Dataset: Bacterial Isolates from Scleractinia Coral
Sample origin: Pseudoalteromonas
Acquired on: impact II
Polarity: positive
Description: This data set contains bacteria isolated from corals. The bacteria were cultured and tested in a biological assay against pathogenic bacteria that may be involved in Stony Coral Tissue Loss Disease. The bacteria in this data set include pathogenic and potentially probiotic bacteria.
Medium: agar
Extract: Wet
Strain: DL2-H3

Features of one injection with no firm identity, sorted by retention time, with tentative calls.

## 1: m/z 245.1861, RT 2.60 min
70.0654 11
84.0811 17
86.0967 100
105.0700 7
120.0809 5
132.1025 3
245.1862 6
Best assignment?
[M+H]+ of C12H24N2O3; a weak lead is H-Leu-Ile-OH, CCC(C)C(NC(=O)C(N)CC(C)C)C(=O)O or something close to it.
Peaks: 245.1862: C12H25N2O3+ precursor; 120.0809: C8H10N+; 105.0700: C8H9+; 86.0967: C5H12N+; 84.0811: C5H10N+; 70.0654: C4H8N+

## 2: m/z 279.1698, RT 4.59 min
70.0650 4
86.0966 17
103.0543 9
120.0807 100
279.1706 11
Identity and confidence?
Ion C15H23N2O3+, likely [M+H]+ of C15H22N2O3; structure open.
Peaks: 279.1706: C15H23N2O3+ precursor; 120.0807: C8H10N+; 103.0543: C8H7+; 86.0966: C5H12N+
Possible structures for C15H22N2O3 [M+H]+ (probability): H-Leu-Phe-OH, CC(C)CC(N)C(=O)NC(Cc1ccccc1)C(=O)O 0.12; H-Phe-Leu-OH, CC(C)CC(NC(=O)C(N)Cc1ccccc1)C(=O)O 0.07; Phenylalanylisoleucine, CCC(C)C(NC(=O)C(N)Cc1ccccc1)C(=O)O 0.04; other 0.77

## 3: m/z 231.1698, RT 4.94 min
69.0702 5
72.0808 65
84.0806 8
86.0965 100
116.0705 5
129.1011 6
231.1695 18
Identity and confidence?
[M+H]+ of C11H22N2O3; a weak lead is H-Ile-Val-OH, CCC(C)C(N)C(=O)NC(C(=O)O)C(C)C or something close to it.
Peaks: 231.1695: C11H23N2O3+ precursor; 116.0705: C5H10NO2+; 86.0965: C5H12N+; 84.0806: C5H10N+; 72.0808: C4H10N+; 69.0702: C5H9+
Possible structures for C11H22N2O3 [M+H]+ (probability): H-Ile-Val-OH, CCC(C)C(N)C(=O)NC(C(=O)O)C(C)C 0.51; Leucylvaline, CC(C)CC(N)C(=O)NC(C(=O)O)C(C)C 0.06; other 0.43

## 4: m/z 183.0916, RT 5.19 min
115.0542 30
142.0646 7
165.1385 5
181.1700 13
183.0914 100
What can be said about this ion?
Likely Harman, Cc1nccc2c1[nH]c1ccccc12 or a close isomer (C12H10N2, [M+H]+).
Peaks: 183.0914: C12H11N2+ precursor; 142.0646: C10H8N+ loss of C2H3N; 115.0542: C9H7+ loss of C3H4N2
Possible structures for C12H10N2 [M+H]+ (probability): Harman, Cc1nccc2c1[nH]c1ccccc12 0.48; Marinoquinoline A, Cc1nc2ccccc2c2cc[nH]c12 0.04; other 0.48

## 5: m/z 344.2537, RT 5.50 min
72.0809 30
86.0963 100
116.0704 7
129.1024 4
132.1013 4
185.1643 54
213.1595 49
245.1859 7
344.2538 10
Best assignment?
[M+H]+ of C17H33N3O4; a weak lead is Val-Leu-Ile, CCC(C)C(NC(=O)C(CC(C)C)NC(=O)C(N)C(C)C)C(=O)O or something close to it.
Peaks: 344.2538: C17H34N3O4+ precursor; 245.1859: C12H25N2O3+ loss of C5H9NO; 213.1595: C11H21N2O2+; 185.1643: C10H21N2O+; 116.0704: C5H10NO2+; 86.0963: C5H12N+; 72.0809: C4H10N+
Possible structures for C17H33N3O4 [M+H]+ (probability): Val-Ile-Ile, CCC(C)C(NC(=O)C(NC(=O)C(N)C(C)C)C(C)CC)C(=O)O 0.06; Val-Ile-Leu, CCC(C)C(NC(=O)C(N)C(C)C)C(=O)NC(CC(C)C)C(=O)O 0.04; Val-Leu-Ile, CCC(C)C(NC(=O)C(CC(C)C)NC(=O)C(N)C(C)C)C(=O)O 0.03; other 0.87

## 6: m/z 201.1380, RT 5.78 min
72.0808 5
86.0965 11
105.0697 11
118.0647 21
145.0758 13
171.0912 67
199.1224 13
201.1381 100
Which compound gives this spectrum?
Tentatively 2-butan-2-yl-5-phenyl-1H-imidazole, CCC(C)c1ncc(-c2ccccc2)[nH]1 (C13H16N2, [M+H]+).
Peaks: 201.1381: C13H17N2+ precursor; 171.0912: C11H11N2+ loss of C2H6; 145.0758: C9H9N2+ loss of C4H8; 118.0647: C8H8N+ loss of C5H9N; 105.0697: C8H9+ loss of C5H8N2; 86.0965: C5H12N+; 72.0808: C4H10N+
Possible structures for C13H16N2 [M+H]+ (probability): 2-butan-2-yl-5-phenyl-1H-imidazole, CCC(C)c1ncc(-c2ccccc2)[nH]1 0.69; other 0.31

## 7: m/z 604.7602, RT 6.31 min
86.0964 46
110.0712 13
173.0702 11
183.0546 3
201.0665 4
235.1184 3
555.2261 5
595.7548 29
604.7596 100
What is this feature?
Fragments with one fitting formula: 110.0712 C5H8N3+, 86.0964 C5H12N+.

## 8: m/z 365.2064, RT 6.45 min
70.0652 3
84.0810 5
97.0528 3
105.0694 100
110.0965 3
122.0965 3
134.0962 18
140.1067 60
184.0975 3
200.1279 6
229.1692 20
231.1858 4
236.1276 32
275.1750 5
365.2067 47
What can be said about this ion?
Tentative formulas, best first: C19H29N2O5+ 0.85. If right, neutral C19H28N2O5, [M+H]+. Under C19H29N2O5+: assigned ions: 275.1750 C16H23N2O2+, 236.1276 C13H18NO3+, 229.1692 C15H21N2+, 200.1279 C10H18NO3+, 140.1067 C8H14NO+, 134.0962 C9H12N+, 105.0694 C8H9+, 84.0810 C5H10N+.

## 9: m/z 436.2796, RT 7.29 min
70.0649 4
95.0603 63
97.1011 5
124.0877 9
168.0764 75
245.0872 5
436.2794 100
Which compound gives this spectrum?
Fragments with one fitting formula: 168.0764 C7H10N3O2+, 97.1011 C7H13+, 95.0603 C5H7N2+, 70.0649 C4H8N+. Tentative formulas, best first: C23H38N3O5+ 0.38.

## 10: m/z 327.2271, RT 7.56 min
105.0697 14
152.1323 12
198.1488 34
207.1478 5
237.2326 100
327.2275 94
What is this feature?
Tentative formulas, best first: C17H31N2O4+ 0.62. Under C17H31N2O4+: assigned ions: 237.2326 C15H29N2+, 198.1488 C11H20NO2+, 105.0697 C8H9+.

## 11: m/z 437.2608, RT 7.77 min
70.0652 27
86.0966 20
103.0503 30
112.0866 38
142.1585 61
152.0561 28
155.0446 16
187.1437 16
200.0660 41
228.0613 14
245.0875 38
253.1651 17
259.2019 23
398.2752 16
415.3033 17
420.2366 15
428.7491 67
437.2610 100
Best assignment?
Fragments with one fitting formula: 155.0446 C6H7N2O3+, 142.1585 C9H20N+, 112.0866 C5H10N3+, 103.0503 C3H7N2O2+, 86.0966 C5H12N+, 70.0652 C4H8N+.

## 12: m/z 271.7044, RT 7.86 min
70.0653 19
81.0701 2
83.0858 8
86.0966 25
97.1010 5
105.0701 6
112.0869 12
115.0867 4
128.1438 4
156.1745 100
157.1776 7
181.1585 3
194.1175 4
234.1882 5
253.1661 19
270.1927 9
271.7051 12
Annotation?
Fragments with one fitting formula: 70.0653 C4H8N+.

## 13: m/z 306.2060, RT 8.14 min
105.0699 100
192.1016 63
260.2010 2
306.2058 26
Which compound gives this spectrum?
Ion C18H28NO3+, likely [M+H]+ of C18H27NO3; structure open.
Peaks: 306.2058: C18H28NO3+ precursor; 192.1016: C11H14NO2+; 105.0699: C8H9+

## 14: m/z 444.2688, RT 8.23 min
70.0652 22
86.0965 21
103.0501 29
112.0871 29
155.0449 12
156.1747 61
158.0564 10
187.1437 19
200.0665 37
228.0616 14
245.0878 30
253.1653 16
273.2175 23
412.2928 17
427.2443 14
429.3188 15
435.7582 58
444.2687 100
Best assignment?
Fragments with one fitting formula: 156.1747 C10H22N+, 155.0449 C6H7N2O3+, 103.0501 C3H7N2O2+, 86.0965 C5H12N+, 70.0652 C4H8N+.

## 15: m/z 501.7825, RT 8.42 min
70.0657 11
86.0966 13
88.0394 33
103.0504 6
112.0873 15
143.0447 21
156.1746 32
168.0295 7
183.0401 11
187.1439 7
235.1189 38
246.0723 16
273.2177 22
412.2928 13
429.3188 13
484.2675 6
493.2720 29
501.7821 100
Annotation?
Fragments with one fitting formula: 156.1746 C10H22N+, 143.0447 C5H7N2O3+, 103.0504 C3H7N2O2+, 88.0394 C3H6NO2+, 86.0966 C5H12N+, 70.0657 C4H8N+.

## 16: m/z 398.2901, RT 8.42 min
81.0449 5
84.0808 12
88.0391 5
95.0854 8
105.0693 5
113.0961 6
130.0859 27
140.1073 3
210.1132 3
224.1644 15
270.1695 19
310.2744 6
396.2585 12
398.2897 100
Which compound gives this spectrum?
Ion C22H40NO5+, likely [M+H]+ of C22H39NO5; structure open.
Peaks: 398.2897: C22H40NO5+ precursor; 310.2744: C19H36NO2+ loss of C3H4O3; 270.1695: C14H24NO4+; 224.1644: C13H22NO2+; 210.1132: C11H16NO3+; 140.1073: C8H14NO+; 130.0859: C6H12NO2+; 113.0961: C7H13O+; 105.0693: C8H9+; 95.0854: C7H11+; 88.0391: C3H6NO2+; 84.0808: C5H10N+

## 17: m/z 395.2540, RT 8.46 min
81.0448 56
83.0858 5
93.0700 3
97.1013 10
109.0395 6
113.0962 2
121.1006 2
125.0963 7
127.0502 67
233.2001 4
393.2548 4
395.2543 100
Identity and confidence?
Tentative formulas, best first: C21H35N2O5+ 0.83. If right, neutral C21H34N2O5, [M+H]+. Under C21H35N2O5+: fragment formulas: 233.2001 C15H25N2+, 127.0502 C5H7N2O2+, 125.0963 C8H13O+, 109.0395 C5H5N2O+, 97.1013 C7H13+, 93.0700 C7H9+, 83.0858 C6H11+, 81.0448 C4H5N2+.

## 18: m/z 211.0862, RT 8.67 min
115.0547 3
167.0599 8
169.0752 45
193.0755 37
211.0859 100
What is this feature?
[M+H]+ of C13H10N2O, probably 1-acetyl beta carboline, CC(=O)c1nccc2c1[nH]c1ccccc12.
Peaks: 211.0859: C13H11N2O+ precursor; 193.0755: C13H9N2+ loss of H2O; 169.0752: C11H9N2+ loss of C2H2O; 167.0599: C11H7N2+ loss of C2H4O; 115.0547: C9H7+ loss of C4H4N2O
Possible structures for C13H10N2O [M+H]+ (probability): 1-acetyl beta carboline, CC(=O)c1nccc2c1[nH]c1ccccc12 0.74; 1-(3H-benzo[e]benzimidazol-2-yl)ethanone, CC(=O)c1nc2c(ccc3ccccc32)[nH]1 0.05; other 0.21

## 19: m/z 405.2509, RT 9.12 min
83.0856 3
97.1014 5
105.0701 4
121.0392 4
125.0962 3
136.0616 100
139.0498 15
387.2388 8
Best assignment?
Fragments with one fitting formula: 139.0498 C6H7N2O2+, 136.0616 C5H6N5+.

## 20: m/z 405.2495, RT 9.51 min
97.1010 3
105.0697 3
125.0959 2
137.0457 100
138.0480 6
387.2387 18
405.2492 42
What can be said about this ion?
Ion C21H33N4O4+, likely [M+H]+ of C21H32N4O4; structure open.
Peaks: 405.2492: C21H33N4O4+ precursor; 387.2387: C21H31N4O3+ loss of H2O; 137.0457: C5H5N4O+
Possible structures for C21H32N4O4 [M+H]+ (probability): O=C(O)CCCCCCCCCCCCCCC(=O)n1cnc2c(=O)[nH]cnc21 (in silico) 0.07; CCCCCCC(C(=O)CCCCCCCC(=O)O)n1cnc2c(=O)[nH]cnc21 (in silico) 0.03; other 0.90

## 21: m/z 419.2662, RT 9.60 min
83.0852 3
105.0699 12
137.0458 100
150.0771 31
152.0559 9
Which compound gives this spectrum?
Fragments with one fitting formula: 150.0771 C6H8N5+, 137.0458 C5H5N4O+, 105.0699 C8H9+.

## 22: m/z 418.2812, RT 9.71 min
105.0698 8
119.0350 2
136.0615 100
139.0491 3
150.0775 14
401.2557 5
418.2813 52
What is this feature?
Tentative formulas, best first: C22H36N5O3+ 0.90. If right, neutral C22H35N5O3, [M+H]+. Under C22H36N5O3+: fragments: 401.2557 C22H33N4O3+, 150.0775 C6H8N5+, 136.0615 C5H6N5+, 105.0698 C8H9+.

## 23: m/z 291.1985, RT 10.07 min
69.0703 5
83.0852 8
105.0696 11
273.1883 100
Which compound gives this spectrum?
Ion formula probably C15H31O3S+.
Peaks: 273.1883: C15H29O2S+ loss of H2O; 105.0696: C8H9+; 83.0852: C6H11+; 69.0703: C5H9+

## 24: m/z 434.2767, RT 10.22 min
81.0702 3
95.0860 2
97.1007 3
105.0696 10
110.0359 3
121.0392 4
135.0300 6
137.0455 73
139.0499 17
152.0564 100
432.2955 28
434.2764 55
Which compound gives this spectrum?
Ion C22H36N5O4+, likely [M+H]+ of C22H35N5O4; structure open.
Peaks: 434.2764: C22H36N5O4+ precursor; 152.0564: C5H6N5O+; 137.0455: C5H5N4O+; 135.0300: C5H3N4O+; 121.0392: C6H5N2O+; 105.0696: C8H9+
Possible structures for C22H35N5O4 [M+H]+ (probability): O=C(O)CCCCCCCCCCCCCCCC(=O)Nc1nc2[nH]cnc2c(=O)[nH]1 (in silico) 0.17; other 0.83

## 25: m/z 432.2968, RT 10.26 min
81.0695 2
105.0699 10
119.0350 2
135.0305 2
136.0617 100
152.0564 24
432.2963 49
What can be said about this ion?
Ion C23H38N5O3+, likely [M+H]+ of C23H37N5O3; structure open.
Peaks: 432.2963: C23H38N5O3+ precursor; 152.0564: C5H6N5O+; 136.0617: C5H6N5+; 105.0699: C8H9+
Possible structures for C23H37N5O3 [M+H]+ (probability): O=C(O)CCCCCCCCCCCCCCCCC(=O)Nc1ncnc2nc[nH]c12 (in silico) 0.13; 9-(6-aminopurin-9-yl)-8-oxooctadecanoic acid, CCCCCCCCCC(C(=O)CCCCCCC(=O)O)n1cnc2c(N)ncnc21 0.05; 10-(6-aminopurin-9-yl)-8-oxooctadecanoic acid, CCCCCCCCC(CC(=O)CCCCCCC(=O)O)n1cnc2c(N)ncnc21 0.03; other 0.79
